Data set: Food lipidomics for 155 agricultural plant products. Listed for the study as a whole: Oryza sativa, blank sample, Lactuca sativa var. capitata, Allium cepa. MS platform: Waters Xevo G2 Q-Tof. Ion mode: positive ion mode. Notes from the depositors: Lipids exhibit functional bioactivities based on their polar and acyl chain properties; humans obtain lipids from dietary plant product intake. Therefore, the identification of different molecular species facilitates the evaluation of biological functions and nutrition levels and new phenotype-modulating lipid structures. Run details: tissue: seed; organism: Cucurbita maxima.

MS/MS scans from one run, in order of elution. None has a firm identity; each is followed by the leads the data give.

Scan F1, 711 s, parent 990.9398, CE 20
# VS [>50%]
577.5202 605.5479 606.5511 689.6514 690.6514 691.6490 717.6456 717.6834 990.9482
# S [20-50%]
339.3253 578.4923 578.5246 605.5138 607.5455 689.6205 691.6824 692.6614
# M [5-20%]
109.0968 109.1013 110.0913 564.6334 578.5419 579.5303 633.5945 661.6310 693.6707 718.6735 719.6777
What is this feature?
Composition C63H124NO6+; not identified further. Likely class: Glycerolipids. This scan alone may not settle the call. (p = 0.97).
Peak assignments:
  m/z 109.1013 C8H13+
  m/z 339.3253 C22H43O2+
  m/z 577.5202 C37H69O4+
  m/z 578.4923 C36H66O5+•
  m/z 605.5479 C39H73O4+
  m/z 693.6707 C45H89O4+
  m/z 718.6735 C46H88NO4+
  m/z 990.9482 C63H124NO6+ (precursor)

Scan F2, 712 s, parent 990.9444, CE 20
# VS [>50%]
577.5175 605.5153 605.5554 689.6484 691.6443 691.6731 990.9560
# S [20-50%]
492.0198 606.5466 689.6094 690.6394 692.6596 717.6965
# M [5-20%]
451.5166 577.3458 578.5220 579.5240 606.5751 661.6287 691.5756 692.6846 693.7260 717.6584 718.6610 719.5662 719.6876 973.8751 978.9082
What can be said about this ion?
Tentative composition C63H124NO6+. Likely class: Glycerolipids. (p = 0.74).
Peak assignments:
  m/z 577.5175 C37H69O4+
  m/z 606.5466 C38H72NO4+
  m/z 689.6484 C45H85O4+
  m/z 690.6394 C44H84NO4+
  m/z 692.6596 C44H86NO4+
  m/z 717.6584 C46H87NO4+•
  m/z 719.6876 C47H91O4+

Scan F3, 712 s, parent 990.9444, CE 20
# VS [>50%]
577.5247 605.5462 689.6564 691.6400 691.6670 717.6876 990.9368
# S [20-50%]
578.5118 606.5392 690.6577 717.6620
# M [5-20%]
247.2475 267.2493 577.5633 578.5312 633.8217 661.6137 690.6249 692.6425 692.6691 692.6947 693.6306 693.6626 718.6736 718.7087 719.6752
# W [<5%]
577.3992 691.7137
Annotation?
Composition C63H124NO6+; not identified further. This scan alone may not settle the call.

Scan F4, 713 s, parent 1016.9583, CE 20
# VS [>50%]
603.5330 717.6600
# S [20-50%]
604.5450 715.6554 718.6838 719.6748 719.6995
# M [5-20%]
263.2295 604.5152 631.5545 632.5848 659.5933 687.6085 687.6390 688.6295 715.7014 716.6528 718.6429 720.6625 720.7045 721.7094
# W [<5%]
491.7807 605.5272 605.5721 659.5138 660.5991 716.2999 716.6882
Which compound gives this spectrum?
Tentative composition C65H126NO6+. Likely class: Glycerolipids. (p = 0.85).
Peak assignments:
  m/z 603.5330 C39H71O4+
  m/z 604.5450 C39H72O4+•
  m/z 631.5545 C40H73NO4+•
  m/z 632.5848 C37H78NO6+
  m/z 659.5933 C43H79O4+
  m/z 715.6554 C47H87O4+
  m/z 715.7014 C48H91O3+
  m/z 716.6528 C46H86NO4+
  m/z 716.6882 C47H90NO3+
  m/z 717.6600 C46H87NO4+•

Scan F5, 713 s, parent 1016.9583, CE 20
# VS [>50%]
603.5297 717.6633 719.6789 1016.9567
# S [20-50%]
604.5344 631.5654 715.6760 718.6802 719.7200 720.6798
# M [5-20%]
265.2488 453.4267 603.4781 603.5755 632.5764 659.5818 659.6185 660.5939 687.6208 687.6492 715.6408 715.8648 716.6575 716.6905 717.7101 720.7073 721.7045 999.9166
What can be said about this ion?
Tentative composition C65H126NO6+. Likely class: Glycerolipids. (p = 0.84).
Peak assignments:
  m/z 603.5755 C40H75O3+
  m/z 631.5654 C41H75O4+
  m/z 659.6185 C40H83O6+
  m/z 660.5939 C42H78NO4+
  m/z 687.6208 C44H81NO4+•
  m/z 687.6492 C42H87O6+
  m/z 715.6760 C44H91O6+
  m/z 716.6575 C46H86NO4+
  m/z 716.6905 C47H90NO3+
  m/z 717.6633 C46H87NO4+•
  m/z 717.7101 C48H93O3+
  m/z 721.7045 C47H93O4+
  m/z 1016.9567 C65H126NO6+ (precursor)

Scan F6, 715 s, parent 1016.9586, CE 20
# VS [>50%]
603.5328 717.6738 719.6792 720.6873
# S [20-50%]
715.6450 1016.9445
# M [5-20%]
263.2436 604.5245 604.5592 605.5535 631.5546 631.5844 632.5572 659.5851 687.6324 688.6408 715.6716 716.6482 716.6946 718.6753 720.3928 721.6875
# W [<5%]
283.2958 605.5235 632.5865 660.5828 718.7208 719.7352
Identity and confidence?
Tentative composition C65H126NO6+. Likely class: Glycerolipids. (p = 0.83).
Peak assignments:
  m/z 603.5328 C39H71O4+
  m/z 605.5535 C39H73O4+
  m/z 631.5844 C38H79O6+
  m/z 632.5572 C40H74NO4+
  m/z 687.6324 C45H83O4+
  m/z 688.6408 C41H86NO6+
  m/z 715.6450 C46H85NO4+•
  m/z 716.6946 C47H90NO3+
  m/z 717.6738 C47H89O4+
  m/z 720.6873 C46H90NO4+

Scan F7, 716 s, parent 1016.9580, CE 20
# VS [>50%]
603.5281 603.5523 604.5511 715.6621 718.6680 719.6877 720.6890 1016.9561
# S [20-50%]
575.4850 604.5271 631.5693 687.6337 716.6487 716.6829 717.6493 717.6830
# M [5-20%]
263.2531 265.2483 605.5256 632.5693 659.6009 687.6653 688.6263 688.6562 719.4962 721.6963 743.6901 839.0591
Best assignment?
Composition C65H126NO6+; not identified further. Likely class: Glycerolipids. This scan alone may not settle the call. (p = 0.96).
Peak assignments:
  m/z 603.5523 C36H75O6+
  m/z 604.5271 C38H70NO4+
  m/z 604.5511 C35H74NO6+
  m/z 631.5693 C41H75O4+
  m/z 632.5693 C41H76O4+•
  m/z 659.6009 C43H79O4+
  m/z 687.6337 C45H83O4+
  m/z 687.6653 C46H87O3+
  m/z 688.6263 C44H82NO4+
  m/z 688.6562 C45H86NO3+
  m/z 715.6621 C47H87O4+
  m/z 718.6680 C46H88NO4+
  m/z 719.6877 C47H91O4+
  m/z 720.6890 C46H90NO4+
  m/z 743.6901 C49H91O4+
  m/z 1016.9561 C65H126NO6+ (precursor)

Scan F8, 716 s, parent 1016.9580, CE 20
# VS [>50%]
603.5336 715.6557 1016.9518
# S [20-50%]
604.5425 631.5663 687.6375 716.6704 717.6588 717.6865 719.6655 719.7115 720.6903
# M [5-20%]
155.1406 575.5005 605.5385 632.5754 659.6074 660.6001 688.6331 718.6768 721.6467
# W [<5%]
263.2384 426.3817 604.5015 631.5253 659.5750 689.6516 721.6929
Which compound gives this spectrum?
Tentative composition C65H126NO6+. Likely class: Glycerolipids. (p = 0.90).
Peak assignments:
  m/z 575.5005 C37H67O4+
  m/z 603.5336 C39H71O4+
  m/z 604.5425 C39H72O4+•
  m/z 631.5663 C41H75O4+
  m/z 715.6557 C47H87O4+
  m/z 716.6704 C47H88O4+•
  m/z 717.6588 C46H87NO4+•
  m/z 720.6903 C46H90NO4+
  m/z 1016.9518 C65H126NO6+ (precursor)

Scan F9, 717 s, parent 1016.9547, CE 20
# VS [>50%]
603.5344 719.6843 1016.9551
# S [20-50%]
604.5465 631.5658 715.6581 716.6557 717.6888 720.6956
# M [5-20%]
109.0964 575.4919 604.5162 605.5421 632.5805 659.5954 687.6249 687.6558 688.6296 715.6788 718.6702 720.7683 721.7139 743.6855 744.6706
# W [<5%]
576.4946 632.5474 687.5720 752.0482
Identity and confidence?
Tentative composition C65H126NO6+. Likely class: Glycerolipids. (p = 0.83).
Peak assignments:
  m/z 576.4946 C36H66NO4+
  m/z 603.5344 C39H71O4+
  m/z 604.5465 C35H74NO6+
  m/z 631.5658 C41H75O4+
  m/z 632.5805 C37H78NO6+
  m/z 659.5954 C43H79O4+
  m/z 687.6249 C45H83O4+
  m/z 715.6581 C47H87O4+
  m/z 715.6788 C44H91O6+
  m/z 716.6557 C46H86NO4+
  m/z 718.6702 C46H88NO4+
  m/z 743.6855 C49H91O4+
  m/z 1016.9551 C65H126NO6+ (precursor)

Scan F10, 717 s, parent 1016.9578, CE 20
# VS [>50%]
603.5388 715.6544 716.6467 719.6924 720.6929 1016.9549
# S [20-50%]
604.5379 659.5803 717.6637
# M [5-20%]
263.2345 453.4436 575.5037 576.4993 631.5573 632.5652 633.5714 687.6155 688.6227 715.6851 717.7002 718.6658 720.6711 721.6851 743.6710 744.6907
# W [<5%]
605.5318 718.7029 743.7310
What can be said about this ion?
Composition C65H126NO6+; not identified further. Likely class: Glycerolipids. This scan alone may not settle the call. (p = 0.96).
Peak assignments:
  m/z 453.4436 C33H57+
  m/z 575.5037 C37H67O4+
  m/z 576.4993 C36H66NO4+
  m/z 603.5388 C39H71O4+
  m/z 631.5573 C40H73NO4+•
  m/z 632.5652 C40H74NO4+
  m/z 659.5803 C42H77NO4+•
  m/z 687.6155 C44H81NO4+•
  m/z 688.6227 C44H82NO4+
  m/z 715.6851 C44H91O6+
  m/z 717.6637 C46H87NO4+•
  m/z 718.6658 C46H88NO4+
  m/z 718.7029 C47H92NO3+
  m/z 719.6924 C47H91O4+
  m/z 743.7310 C50H95O3+
  m/z 744.6907 C48H90NO4+
  m/z 1016.9549 C65H126NO6+ (precursor)

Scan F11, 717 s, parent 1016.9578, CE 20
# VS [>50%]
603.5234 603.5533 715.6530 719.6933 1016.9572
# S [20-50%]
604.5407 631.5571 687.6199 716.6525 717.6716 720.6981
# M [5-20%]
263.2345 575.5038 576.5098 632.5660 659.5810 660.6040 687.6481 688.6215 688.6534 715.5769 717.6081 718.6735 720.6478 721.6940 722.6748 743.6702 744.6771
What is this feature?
Composition C65H126NO6+; not identified further. Likely class: Glycerolipids. This scan alone may not settle the call. (p = 0.93).
Peak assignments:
  m/z 575.5038 C37H67O4+
  m/z 603.5234 C38H69NO4+•
  m/z 603.5533 C36H75O6+
  m/z 604.5407 C39H72O4+•
  m/z 631.5571 C40H73NO4+•
  m/z 632.5660 C40H74NO4+
  m/z 687.6199 C44H81NO4+•
  m/z 687.6481 C42H87O6+
  m/z 688.6215 C44H82NO4+
  m/z 716.6525 C46H86NO4+
  m/z 717.6716 C47H89O4+
  m/z 719.6933 C47H91O4+
  m/z 720.6478 C45H86NO5+
  m/z 1016.9572 C65H126NO6+ (precursor)

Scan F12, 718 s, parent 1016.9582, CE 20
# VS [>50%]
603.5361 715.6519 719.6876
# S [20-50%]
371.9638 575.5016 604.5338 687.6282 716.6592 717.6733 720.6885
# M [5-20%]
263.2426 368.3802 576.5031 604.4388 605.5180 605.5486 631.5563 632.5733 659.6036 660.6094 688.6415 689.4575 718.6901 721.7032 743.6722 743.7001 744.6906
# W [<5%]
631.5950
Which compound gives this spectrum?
Composition C65H126NO6+; not identified further. Likely class: Glycerolipids. This scan alone may not settle the call. (p = 0.96).
Peak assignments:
  m/z 575.5016 C37H67O4+
  m/z 603.5361 C39H71O4+
  m/z 604.5338 C38H70NO4+
  m/z 605.5180 C38H69O5+
  m/z 605.5486 C39H73O4+
  m/z 632.5733 C41H76O4+•
  m/z 660.6094 C39H82NO6+
  m/z 687.6282 C45H83O4+
  m/z 688.6415 C41H86NO6+
  m/z 715.6519 C46H85NO4+•
  m/z 716.6592 C46H86NO4+
  m/z 717.6733 C47H89O4+
  m/z 719.6876 C47H91O4+
  m/z 721.7032 C47H93O4+
  m/z 744.6906 C48H90NO4+

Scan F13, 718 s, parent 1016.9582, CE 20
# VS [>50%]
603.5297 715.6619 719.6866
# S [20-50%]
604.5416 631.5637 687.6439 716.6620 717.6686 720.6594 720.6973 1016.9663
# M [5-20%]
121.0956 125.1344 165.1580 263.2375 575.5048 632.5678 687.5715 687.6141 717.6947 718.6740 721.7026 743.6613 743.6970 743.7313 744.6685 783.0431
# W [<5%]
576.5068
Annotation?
Composition C65H126NO6+; not identified further. Likely class: Glycerolipids. This scan alone may not settle the call. (p = 0.96).
Peak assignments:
  m/z 263.2375 C18H31O+
  m/z 575.5048 C37H67O4+
  m/z 604.5416 C39H72O4+•
  m/z 631.5637 C41H75O4+
  m/z 687.6141 C44H81NO4+•
  m/z 715.6619 C47H87O4+
  m/z 717.6686 C46H87NO4+•
  m/z 719.6866 C47H91O4+
  m/z 743.6970 C49H91O4+
  m/z 743.7313 C50H95O3+
  m/z 1016.9663 C65H126NO6+ (precursor)

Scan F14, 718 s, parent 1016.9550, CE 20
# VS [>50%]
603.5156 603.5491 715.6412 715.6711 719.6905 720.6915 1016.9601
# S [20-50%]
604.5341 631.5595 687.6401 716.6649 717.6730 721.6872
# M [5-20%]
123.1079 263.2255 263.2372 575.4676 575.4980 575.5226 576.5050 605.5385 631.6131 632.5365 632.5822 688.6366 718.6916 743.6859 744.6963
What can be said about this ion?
Composition C65H126NO6+; not identified further. Likely class: Glycerolipids. This scan alone may not settle the call. (p = 0.96).
Peak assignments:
  m/z 263.2372 C18H31O+
  m/z 575.5226 C34H71O6+
  m/z 604.5341 C38H70NO4+
  m/z 632.5365 C40H72O5+•
  m/z 632.5822 C37H78NO6+
  m/z 716.6649 C47H88O4+•
  m/z 717.6730 C47H89O4+
  m/z 719.6905 C47H91O4+
  m/z 720.6915 C46H90NO4+
  m/z 743.6859 C49H91O4+
  m/z 744.6963 C49H92O4+•
  m/z 1016.9601 C65H126NO6+ (precursor)

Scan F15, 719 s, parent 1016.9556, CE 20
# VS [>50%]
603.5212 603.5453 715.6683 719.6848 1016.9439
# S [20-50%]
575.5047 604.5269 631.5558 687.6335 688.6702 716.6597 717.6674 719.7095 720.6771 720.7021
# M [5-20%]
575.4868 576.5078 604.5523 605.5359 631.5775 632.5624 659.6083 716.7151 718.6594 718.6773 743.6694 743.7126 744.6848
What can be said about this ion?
Tentative composition C65H126NO6+. Likely class: Glycerolipids. (p = 0.80).
Peak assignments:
  m/z 575.5047 C37H67O4+
  m/z 603.5212 C38H69NO4+•
  m/z 604.5269 C38H70NO4+
  m/z 604.5523 C35H74NO6+
  m/z 631.5558 C40H73NO4+•
  m/z 632.5624 C40H74NO4+
  m/z 687.6335 C45H83O4+
  m/z 716.6597 C46H86NO4+
  m/z 717.6674 C46H87NO4+•
  m/z 743.7126 C46H95O6+
  m/z 744.6848 C48H90NO4+

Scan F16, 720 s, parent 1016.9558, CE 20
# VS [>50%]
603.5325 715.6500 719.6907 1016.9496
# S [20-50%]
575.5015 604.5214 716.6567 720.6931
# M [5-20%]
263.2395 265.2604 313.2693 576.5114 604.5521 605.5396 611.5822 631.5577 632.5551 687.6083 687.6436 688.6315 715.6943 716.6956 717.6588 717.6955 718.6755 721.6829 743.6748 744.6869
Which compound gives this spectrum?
Composition C65H126NO6+; not identified further. Likely class: Glycerolipids. This scan alone may not settle the call. (p = 0.96).
Peak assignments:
  m/z 575.5015 C37H67O4+
  m/z 603.5325 C39H71O4+
  m/z 604.5521 C35H74NO6+
  m/z 631.5577 C40H73NO4+•
  m/z 715.6500 C46H85NO4+•
  m/z 715.6943 C48H91O3+
  m/z 716.6567 C46H86NO4+
  m/z 718.6755 C46H88NO4+
  m/z 719.6907 C47H91O4+
  m/z 744.6869 C48H90NO4+
  m/z 1016.9496 C65H126NO6+ (precursor)

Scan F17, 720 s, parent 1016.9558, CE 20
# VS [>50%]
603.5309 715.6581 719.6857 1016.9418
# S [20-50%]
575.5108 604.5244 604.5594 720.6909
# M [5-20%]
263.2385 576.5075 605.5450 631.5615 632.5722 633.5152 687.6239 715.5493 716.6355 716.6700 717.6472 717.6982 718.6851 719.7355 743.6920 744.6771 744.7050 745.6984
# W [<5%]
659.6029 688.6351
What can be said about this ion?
Composition C65H126NO6+; not identified further. Likely class: Glycerolipids. This scan alone may not settle the call. (p = 0.96).
Peak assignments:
  m/z 263.2385 C18H31O+
  m/z 603.5309 C39H71O4+
  m/z 631.5615 C41H75O4+
  m/z 632.5722 C41H76O4+•
  m/z 687.6239 C45H83O4+
  m/z 715.6581 C47H87O4+
  m/z 716.6700 C47H88O4+•
  m/z 720.6909 C46H90NO4+
  m/z 743.6920 C49H91O4+
  m/z 744.7050 C45H94NO6+

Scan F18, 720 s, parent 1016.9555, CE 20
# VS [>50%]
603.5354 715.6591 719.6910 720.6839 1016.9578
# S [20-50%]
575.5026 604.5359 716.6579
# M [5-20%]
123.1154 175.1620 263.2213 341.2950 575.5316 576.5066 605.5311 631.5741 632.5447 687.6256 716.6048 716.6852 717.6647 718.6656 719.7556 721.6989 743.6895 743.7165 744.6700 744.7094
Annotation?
Composition C65H126NO6+; not identified further. Likely class: Glycerolipids. This scan alone may not settle the call. (p = 0.96).
Peak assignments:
  m/z 263.2213 C14H31O4+
  m/z 575.5026 C37H67O4+
  m/z 603.5354 C39H71O4+
  m/z 687.6256 C45H83O4+
  m/z 715.6591 C47H87O4+
  m/z 716.6579 C46H86NO4+
  m/z 717.6647 C46H87NO4+•
  m/z 718.6656 C46H88NO4+
  m/z 719.6910 C47H91O4+
  m/z 720.6839 C46H90NO4+
  m/z 743.6895 C49H91O4+
  m/z 743.7165 C46H95O6+
  m/z 744.7094 C45H94NO6+
  m/z 1016.9578 C65H126NO6+ (precursor)

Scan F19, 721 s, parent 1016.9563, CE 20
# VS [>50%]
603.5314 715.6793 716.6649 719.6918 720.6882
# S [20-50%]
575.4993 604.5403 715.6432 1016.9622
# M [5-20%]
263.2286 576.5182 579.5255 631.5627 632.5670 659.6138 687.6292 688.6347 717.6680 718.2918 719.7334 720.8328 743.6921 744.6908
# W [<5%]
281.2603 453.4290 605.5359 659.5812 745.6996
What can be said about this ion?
Tentative composition C65H126NO6+. Likely class: Glycerolipids. (p = 0.87).
Peak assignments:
  m/z 453.4290 C29H57O3+
  m/z 575.4993 C37H67O4+
  m/z 576.5182 C33H70NO6+
  m/z 603.5314 C39H71O4+
  m/z 604.5403 C39H72O4+•
  m/z 631.5627 C41H75O4+
  m/z 659.6138 C40H83O6+
  m/z 687.6292 C45H83O4+
  m/z 688.6347 C45H84O4+•
  m/z 715.6432 C46H85NO4+•
  m/z 715.6793 C44H91O6+
  m/z 716.6649 C47H88O4+•
  m/z 719.6918 C47H91O4+
  m/z 720.6882 C46H90NO4+
  m/z 743.6921 C49H91O4+
  m/z 744.6908 C48H90NO4+
  m/z 1016.9622 C65H126NO6+ (precursor)

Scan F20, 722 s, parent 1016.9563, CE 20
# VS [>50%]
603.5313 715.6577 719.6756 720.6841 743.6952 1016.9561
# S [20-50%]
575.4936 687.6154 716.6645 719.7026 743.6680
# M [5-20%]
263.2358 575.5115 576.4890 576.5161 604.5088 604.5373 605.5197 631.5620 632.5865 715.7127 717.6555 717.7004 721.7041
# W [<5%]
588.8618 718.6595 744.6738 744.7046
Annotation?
Tentative composition C65H126NO6+. Likely class: Glycerolipids. (p = 0.83).
Peak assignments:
  m/z 263.2358 C18H31O+
  m/z 575.4936 C36H65NO4+•
  m/z 603.5313 C39H71O4+
  m/z 604.5088 C38H68O5+•
  m/z 631.5620 C41H75O4+
  m/z 632.5865 C37H78NO6+
  m/z 687.6154 C44H81NO4+•
  m/z 715.6577 C47H87O4+
  m/z 716.6645 C47H88O4+•
  m/z 720.6841 C46H90NO4+
  m/z 721.7041 C47H93O4+
  m/z 743.6952 C49H91O4+
  m/z 744.7046 C45H94NO6+
  m/z 1016.9561 C65H126NO6+ (precursor)

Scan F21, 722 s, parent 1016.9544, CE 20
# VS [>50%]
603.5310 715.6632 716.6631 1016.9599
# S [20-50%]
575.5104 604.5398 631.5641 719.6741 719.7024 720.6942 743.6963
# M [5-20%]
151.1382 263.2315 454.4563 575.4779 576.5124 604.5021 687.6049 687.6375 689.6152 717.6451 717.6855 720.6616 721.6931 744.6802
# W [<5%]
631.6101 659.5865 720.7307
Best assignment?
Tentative composition C65H126NO6+. Likely class: Glycerolipids. (p = 0.83).
Peak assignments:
  m/z 603.5310 C39H71O4+
  m/z 604.5021 C38H68O5+•
  m/z 604.5398 C39H72O4+•
  m/z 631.5641 C41H75O4+
  m/z 715.6632 C47H87O4+
  m/z 716.6631 C47H88O4+•
  m/z 743.6963 C49H91O4+
  m/z 1016.9599 C65H126NO6+ (precursor)
